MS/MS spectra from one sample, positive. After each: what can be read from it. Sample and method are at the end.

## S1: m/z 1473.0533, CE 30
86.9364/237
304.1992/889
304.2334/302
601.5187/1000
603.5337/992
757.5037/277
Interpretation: Best ion formula, uncertain: C81H152NO17P2+. Some main peaks are unassigned, so the spectrum may be mixed. RT = 9.8 min

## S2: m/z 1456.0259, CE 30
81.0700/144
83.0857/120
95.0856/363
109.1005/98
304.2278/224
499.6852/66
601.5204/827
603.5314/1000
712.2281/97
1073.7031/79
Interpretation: The ion is C81H149O17P2+. This ion alone may not settle the call. Some main peaks are unassigned, so the spectrum may be mixed. RT = 9.8 min

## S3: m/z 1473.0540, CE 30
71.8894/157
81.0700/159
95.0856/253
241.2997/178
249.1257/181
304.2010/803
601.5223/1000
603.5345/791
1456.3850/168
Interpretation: The ion is C81H152NO17P2+. Some main peaks are unassigned, so the spectrum may be mixed. RT = 9.9 min

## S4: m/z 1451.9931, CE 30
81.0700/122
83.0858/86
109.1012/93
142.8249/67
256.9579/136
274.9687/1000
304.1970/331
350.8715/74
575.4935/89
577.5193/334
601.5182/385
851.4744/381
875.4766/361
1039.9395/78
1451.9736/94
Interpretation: Best ion formula, uncertain: C79H146NaO17P2+. This ion alone may not settle the call. RT = 9.8 min

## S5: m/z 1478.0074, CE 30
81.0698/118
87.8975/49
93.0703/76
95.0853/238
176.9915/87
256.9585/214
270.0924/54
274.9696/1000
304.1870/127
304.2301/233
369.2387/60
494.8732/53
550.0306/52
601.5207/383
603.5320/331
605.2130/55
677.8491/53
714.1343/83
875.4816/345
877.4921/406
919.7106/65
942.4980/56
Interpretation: Best ion formula, uncertain: C81H148NaO17P2+. Class: Glycerophospholipids. RT = 9.8 min.
Peak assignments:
81.0698 = C6H9+
93.0703 = C7H9+
95.0853 = C7H11+
176.9915 = C3H7NaO5P+
256.9585 = C3H8NaO8P2+
274.9696 = C3H10NaO9P2+

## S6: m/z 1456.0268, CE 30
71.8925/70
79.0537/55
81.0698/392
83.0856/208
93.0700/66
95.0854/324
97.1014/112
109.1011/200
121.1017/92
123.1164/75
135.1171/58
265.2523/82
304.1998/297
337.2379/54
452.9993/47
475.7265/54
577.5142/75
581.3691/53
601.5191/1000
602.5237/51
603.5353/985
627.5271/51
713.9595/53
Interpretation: The ion is C81H149O17P2+. Some main peaks are unassigned, so the spectrum may be mixed. RT = 9.9 min

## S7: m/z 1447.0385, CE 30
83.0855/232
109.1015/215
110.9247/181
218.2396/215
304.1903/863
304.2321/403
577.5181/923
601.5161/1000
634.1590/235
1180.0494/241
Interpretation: Best ion formula, uncertain: C79H150NO17P2+. Some main peaks are unassigned, so the spectrum may be mixed. RT = 9.9 min

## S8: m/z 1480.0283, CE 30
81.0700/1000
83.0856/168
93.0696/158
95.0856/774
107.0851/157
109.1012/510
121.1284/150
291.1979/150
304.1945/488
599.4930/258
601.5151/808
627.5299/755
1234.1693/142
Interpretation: A weak lead: CL 74:7, C83H148O17P2, [M+H]+. RT = 9.7 min.
Peak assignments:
81.0700 = C6H9+
83.0856 = C6H11+
93.0696 = C7H9+
95.0856 = C7H11+
107.0851 = C8H11+
109.1012 = C8H13+

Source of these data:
Organism: Homo sapiens
Instrument: Thermo Q Exactive HF hybrid Orbitrap
Method: reversed phase C18, positive mode
Time: 6 days
Treatment: fatty acid supplementation
Material: iPSC-derived cardiomyocytes
Mass range: highmz
Genotype: HADHA knockout
Study: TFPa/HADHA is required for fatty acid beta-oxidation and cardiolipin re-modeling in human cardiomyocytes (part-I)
